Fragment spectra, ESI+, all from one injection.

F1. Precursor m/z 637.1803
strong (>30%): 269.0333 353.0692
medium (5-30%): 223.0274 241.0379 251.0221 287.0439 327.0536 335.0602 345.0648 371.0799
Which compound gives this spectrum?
Formula candidates: C33H30N2NaO10+, score 0.11. tR 193 s.

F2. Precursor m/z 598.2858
strong (>30%): 149.0598 [C9H9O2+] 167.0703 [C9H11O3+]
medium (5-30%): 93.0704 [C7H9+] 121.0649 [C8H9O+] 123.0444 [C7H7O2+] 131.0492 [C9H7O+] 315.1239 [C18H19O5+]
weak (<5%): 95.0496 [C6H7O+] 212.1271 269.1166 [C17H17O3+]
Best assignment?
Best ion formula, uncertain: C29H44NO12+. Confidence 0.50. tR 194 s.

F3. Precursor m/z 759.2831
strong (>30%): 303.0498 [C15H11O7+] 391.1359 [C18H24NaO8+] 575.2095 [C27H36NaO12+] 759.2842 [precursor]
medium (5-30%): 207.0629 [C9H12NaO4+] 465.1023
weak (<5%): 181.1982 614.8667 638.7672
Identity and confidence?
Best ion formula, uncertain: C36H48NaO16+. Confidence 0.63. tR 194 s.

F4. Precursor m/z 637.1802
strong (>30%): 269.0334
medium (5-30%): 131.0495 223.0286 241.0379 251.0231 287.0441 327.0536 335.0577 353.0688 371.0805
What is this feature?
Formula candidates: C33H30N2NaO10+, score 0.24. tR 194 s.

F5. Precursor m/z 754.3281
strong (>30%): 149.0598 [C9H9O2+] 167.0701 [C9H11O3+]
medium (5-30%): 105.0340 [C7H5O+] 121.0649 [C8H9O+] 131.0488 [C9H7O+] 152.9355 297.1104 315.1228 [C18H19O5+] 333.1351 337.7090
Identity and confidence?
Likely formula C36H48O16 ([M+NH4]+, ion C36H52NO16+). Confidence 0.81. tR 195 s.

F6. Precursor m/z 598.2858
strong (>30%): 149.0598 [C9H9O2+] 167.0702 [C9H11O3+]
medium (5-30%): 93.0703 [C7H9+] 121.0649 [C8H9O+] 131.0495 [C9H7O+] 297.1130 [C18H17O4+] 315.1218 [C18H19O5+] 337.7108 337.7454
weak (<5%): 95.0494 [C6H7O+]
Annotation?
Best ion formula, uncertain: C29H44NO12+. Confidence 0.50. tR 195 s.

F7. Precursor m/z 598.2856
strong (>30%): 149.0598 [C9H9O2+] 167.0702 [C9H11O3+]
medium (5-30%): 93.0705 [C7H9+] 121.0649 [C8H9O+] 123.0442 [C7H7O2+] 269.1165 [C17H17O3+] 287.1279 [C17H19O4+] 315.1212 337.6512
weak (<5%): 531.5745
What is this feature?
Best ion formula, uncertain: C29H44NO12+. Confidence 0.50. tR 196 s.

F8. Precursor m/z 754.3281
strong (>30%): 121.0649 [C8H9O+] 149.0596 [C9H9O2+] 167.0702 [C9H11O3+]
medium (5-30%): 93.0702 [C7H9+] 131.0495 [C9H7O+] 269.1180 [C17H17O3+] 287.1268 [C17H19O4+] 297.1118 [C18H17O4+] 315.1227 [C18H19O5+]
weak (<5%): 333.1327
What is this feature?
Likely formula C36H48O16 ([M+NH4]+, ion C36H52NO16+). Confidence 0.82. tR 197 s.

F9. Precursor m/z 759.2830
strong (>30%): 303.0498 [C15H11O7+] 391.1359 [C18H24NaO8+] 575.2095 [C27H36NaO12+] 759.2826 [precursor]
medium (5-30%): 465.1020
weak (<5%): 207.0624 [C9H12NaO4+]
What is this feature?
Best ion formula, uncertain: C36H48NaO16+. Another ion of the same compound would help confirm this. Confidence 0.81. tR 197 s.

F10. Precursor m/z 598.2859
strong (>30%): 149.0598 [C9H9O2+] 167.0702 [C9H11O3+]
medium (5-30%): 121.0650 [C8H9O+] 123.0444 [C7H7O2+] 131.0496 [C9H7O+] 212.1288 [C11H18NO3+]
weak (<5%): 93.0708 [C7H9+] 95.0497 [C6H7O+] 107.0501 339.6653
Best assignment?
Best ion formula, uncertain: C29H44NO12+. Confidence 0.50. tR 198 s.

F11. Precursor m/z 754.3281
strong (>30%): 149.0598 [C9H9O2+] 167.0702 [C9H11O3+]
medium (5-30%): 93.0704 [C7H9+] 121.0650 [C8H9O+] 131.0492 [C9H7O+] 269.1161 297.1128 [C18H17O4+] 315.1229 [C18H19O5+] 333.1334 [C18H21O6+] 337.7324
Which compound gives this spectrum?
Likely formula C36H48O16 ([M+NH4]+, ion C36H52NO16+). Confidence 0.82. tR 198 s.

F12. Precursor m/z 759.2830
strong (>30%): 391.1361 [C18H24NaO8+] 575.2090 [C27H36NaO12+] 759.2830 [precursor]
medium (5-30%): 207.0631 [C9H12NaO4+] 303.0494 [C15H11O7+]
Best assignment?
Best ion formula, uncertain: C36H48NaO16+. Confidence 0.63. tR 198 s.

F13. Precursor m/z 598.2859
strong (>30%): 149.0598 [C9H9O2+] 167.0701 [C9H11O3+]
medium (5-30%): 93.0705 [C7H9+] 121.0650 [C8H9O+] 123.0442 [C7H7O2+] 414.2148 552.6815
weak (<5%): 95.0498 [C6H7O+]
Which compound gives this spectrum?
Best ion formula, uncertain: C29H44NO12+. Confidence 0.50. tR 199 s.

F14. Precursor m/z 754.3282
strong (>30%): 149.0597 [C9H9O2+] 167.0703 [C9H11O3+]
medium (5-30%): 121.0648 [C8H9O+] 131.0492 [C9H7O+] 251.1065 [C17H15O2+] 269.1164 [C17H17O3+] 287.1282 [C17H19O4+] 297.1115 [C18H17O4+] 315.1225 [C18H19O5+]
weak (<5%): 123.0440 [C7H7O2+]
Identity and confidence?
Likely formula C36H48O16 ([M+NH4]+, ion C36H52NO16+). Confidence 0.82. tR 199 s.

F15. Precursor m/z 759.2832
strong (>30%): 391.1361 [C18H24NaO8+] 575.2097 [C27H36NaO12+] 759.2826 [precursor]
medium (5-30%): 207.0627 [C9H12NaO4+] 303.0506 [C15H11O7+]
Which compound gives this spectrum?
Best ion formula, uncertain: C36H48NaO16+. Confidence 0.63. tR 200 s.

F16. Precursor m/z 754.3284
strong (>30%): 149.0597 [C9H9O2+] 167.0703 [C9H11O3+]
medium (5-30%): 93.0703 [C7H9+] 121.0650 [C8H9O+] 131.0495 [C9H7O+] 269.1176 [C17H17O3+] 297.1120 [C18H17O4+] 315.1223 [C18H19O5+] 333.1331 [C18H21O6+]
weak (<5%): 287.1268 [C17H19O4+]
Which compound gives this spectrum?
Likely formula C36H48O16 ([M+NH4]+, ion C36H52NO16+). Confidence 0.82. tR 200 s.

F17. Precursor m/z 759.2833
strong (>30%): 391.1362 [C18H24NaO8+] 575.2098 [C27H36NaO12+] 759.2825 [precursor]
medium (5-30%): 207.0632 [C9H12NaO4+] 303.0504 [C15H11O7+]
Which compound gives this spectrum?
Best ion formula, uncertain: C36H48NaO16+. Confidence 0.63. tR 201 s.

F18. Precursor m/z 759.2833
strong (>30%): 391.1360 [C18H24NaO8+] 575.2097 [C27H36NaO12+] 759.2828 [precursor]
medium (5-30%): 207.0628 [C9H12NaO4+]
weak (<5%): 303.0497 [C15H11O7+]
Annotation?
Best ion formula, uncertain: C36H48NaO16+. Confidence 0.63. tR 202 s.

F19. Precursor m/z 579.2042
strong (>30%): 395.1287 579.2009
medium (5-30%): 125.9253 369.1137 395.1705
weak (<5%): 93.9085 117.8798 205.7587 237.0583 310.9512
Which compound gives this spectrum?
Formula candidates: C23H35N2O15+, score 0.15. tR 202 s.

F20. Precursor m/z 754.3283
strong (>30%): 121.0649 [C8H9O+] 149.0597 [C9H9O2+] 167.0703 [C9H11O3+]
medium (5-30%): 93.0704 [C7H9+] 131.0496 [C9H7O+] 223.1118 [C16H15O+] 269.1171 [C17H17O3+] 287.1285 [C17H19O4+] 297.1119 [C18H17O4+] 315.1219 [C18H19O5+]
What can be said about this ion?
Likely formula C36H48O16 ([M+NH4]+, ion C36H52NO16+). Confidence 0.82. tR 202 s.

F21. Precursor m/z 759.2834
strong (>30%): 391.1361 [C18H24NaO8+] 575.2098 [C27H36NaO12+] 759.2827 [precursor]
medium (5-30%): 207.0629 [C9H12NaO4+]
Annotation?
Best ion formula, uncertain: C36H48NaO16+. Confidence 0.63. tR 203 s.

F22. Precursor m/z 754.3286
strong (>30%): 149.0597 [C9H9O2+] 167.0703 [C9H11O3+]
medium (5-30%): 93.0708 [C7H9+] 121.0649 [C8H9O+] 131.0491 [C9H7O+] 251.1076 [C17H15O2+] 269.1167 [C17H17O3+] 287.1291 [C17H19O4+] 297.1110 [C18H17O4+] 315.1227 [C18H19O5+]
Annotation?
Likely formula C36H48O16 ([M+NH4]+, ion C36H52NO16+). Confidence 0.82. tR 203 s.

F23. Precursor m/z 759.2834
strong (>30%): 391.1362 [C18H24NaO8+] 575.2097 [C27H36NaO12+] 759.2826 [precursor]
medium (5-30%): 207.0626 [C9H12NaO4+]
Identity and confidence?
Best ion formula, uncertain: C36H48NaO16+. Confidence 0.63. tR 204 s.

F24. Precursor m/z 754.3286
strong (>30%): 149.0597 [C9H9O2+] 167.0703 [C9H11O3+]
medium (5-30%): 121.0650 [C8H9O+] 131.0495 [C9H7O+] 223.1125 [C16H15O+] 269.1172 [C17H17O3+] 287.1279 [C17H19O4+] 297.1129 [C18H17O4+] 315.1220 [C18H19O5+]
weak (<5%): 93.0703 [C7H9+]
What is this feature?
Likely formula C36H48O16 ([M+NH4]+, ion C36H52NO16+). Confidence 0.82. tR 204 s.

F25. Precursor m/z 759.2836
strong (>30%): 391.1361 [C18H24NaO8+] 575.2099 [C27H36NaO12+] 759.2823 [precursor]
medium (5-30%): 207.0628 [C9H12NaO4+]
What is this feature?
Best ion formula, uncertain: C36H48NaO16+. Confidence 0.63. tR 205 s.

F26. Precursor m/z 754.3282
strong (>30%): 149.0598 [C9H9O2+] 167.0703 [C9H11O3+]
medium (5-30%): 121.0650 [C8H9O+] 123.0447 [C7H7O2+] 131.0499 [C9H7O+] 251.1077 [C17H15O2+] 269.1177 [C17H17O3+] 297.1135 [C18H17O4+] 315.1236 [C18H19O5+]
weak (<5%): 333.1330 [C18H21O6+]
What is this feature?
Likely formula C36H48O16 ([M+NH4]+, ion C36H52NO16+). Confidence 0.82. tR 205 s.

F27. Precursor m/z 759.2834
strong (>30%): 391.1361 [C18H24NaO8+] 575.2092 [C27H36NaO12+] 759.2838 [precursor]
medium (5-30%): 207.0627 [C9H12NaO4+]
weak (<5%): 409.1484
Identity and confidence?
Best ion formula, uncertain: C36H48NaO16+. Confidence 0.63. tR 206 s.

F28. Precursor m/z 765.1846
strong (>30%): 317.0841 [C11H18NaO9+] 603.1315 [C26H28NaO15+] 765.1860 [precursor]
medium (5-30%): 67.8978 215.9247 337.7267 337.7628 604.4572
Which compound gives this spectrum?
Likely formula C32H38O20 ([M+Na]+, ion C32H38NaO20+). Confidence 0.72. tR 206 s.
Chance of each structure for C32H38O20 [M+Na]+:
O=c1c(OC2OC(CO)C(O)C(O)C2OC2OCC(O)C(O)C2O)c(-c2ccc(OC3OC(CO)C(O)C(O)C3O)cc2)oc2cc(O)cc(O)c12 0.17
O=c1c(OC2OC(CO)C(O)C(O)C2OC2OCC(O)(CO)C2O)c(-c2ccc(OC3OC(CO)C(O)C(O)C3O)cc2)oc2cc(O)cc(O)c12 0.12
O=c1c(OC2OC(CO)C(O)C(O)C2OC2OCC(O)C(O)C2O)c(-c2ccc(O)cc2)oc2cc(OC3OC(CO)C(O)C(O)C3O)cc(O)c12 0.09
O=c1c(OC2OC(COC3OC(CO)C(O)C3O)C(O)C(O)C2O)c(-c2ccc(OC3OC(CO)C(O)C(O)C3O)cc2)oc2cc(O)cc(O)c12 (in silico) 0.03
not listed 0.59

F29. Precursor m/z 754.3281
strong (>30%): 149.0597 [C9H9O2+] 167.0701 [C9H11O3+]
medium (5-30%): 93.0703 [C7H9+] 121.0650 [C8H9O+] 131.0494 [C9H7O+] 269.1170 [C17H17O3+] 287.1267 [C17H19O4+] 297.1128 [C18H17O4+] 315.1233 [C18H19O5+]
weak (<5%): 251.1076
Annotation?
Likely formula C36H48O16 ([M+NH4]+, ion C36H52NO16+). Confidence 0.82. tR 206 s.

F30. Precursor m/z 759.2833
strong (>30%): 391.1362 [C18H24NaO8+] 575.2099 [C27H36NaO12+] 759.2832 [precursor]
medium (5-30%): 207.0628 [C9H12NaO4+]
weak (<5%): 303.0514
Annotation?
Best ion formula, uncertain: C36H48NaO16+. Confidence 0.63. tR 207 s.

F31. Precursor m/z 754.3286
strong (>30%): 149.0597 [C9H9O2+] 167.0704 [C9H11O3+]
medium (5-30%): 121.0649 [C8H9O+] 131.0493 [C9H7O+] 269.1183 [C17H17O3+] 287.1272 [C17H19O4+] 297.1114 [C18H17O4+] 315.1231 [C18H19O5+]
weak (<5%): 195.0652 [C10H11O4+] 333.1303
Which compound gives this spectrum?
Likely formula C36H48O16 ([M+NH4]+, ion C36H52NO16+). Confidence 0.82. tR 207 s.

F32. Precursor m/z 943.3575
strong (>30%): 391.1359 [C15H23N2O10+] 575.2101 [C24H35N2O14+] 759.2827 [C33H47N2O18+] 943.3531 [precursor]
medium (5-30%): 163.0121 207.0635 923.2581
weak (<5%): 180.0057
Best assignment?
Best ion formula, uncertain: C42H59N2O22+. Another ion of the same compound would help confirm this. Confidence 0.63. tR 208 s.

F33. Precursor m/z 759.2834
strong (>30%): 391.1361 [C18H24NaO8+] 575.2100 [C27H36NaO12+] 759.2825 [precursor]
medium (5-30%): 207.0631 [C9H12NaO4+]
Best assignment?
Best ion formula, uncertain: C36H48NaO16+. Confidence 0.63. tR 208 s.

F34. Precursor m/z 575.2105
strong (>30%): 391.1364 [C18H24NaO8+] 575.2097 [precursor]
medium (5-30%): 207.0626 [C9H12NaO4+]
Annotation?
Best ion formula, uncertain: C27H36NaO12+. Confidence 0.88. tR 208 s.

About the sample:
Organism or sample type: Aucuba japonica
Acquired on: Orbitrap Fusion
Study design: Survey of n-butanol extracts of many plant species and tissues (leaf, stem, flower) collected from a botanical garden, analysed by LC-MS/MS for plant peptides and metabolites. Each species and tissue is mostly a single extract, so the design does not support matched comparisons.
Material: leaf
Setting: botanical garden, adult live plants
Study: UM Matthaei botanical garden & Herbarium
Keywords: Plant peptides
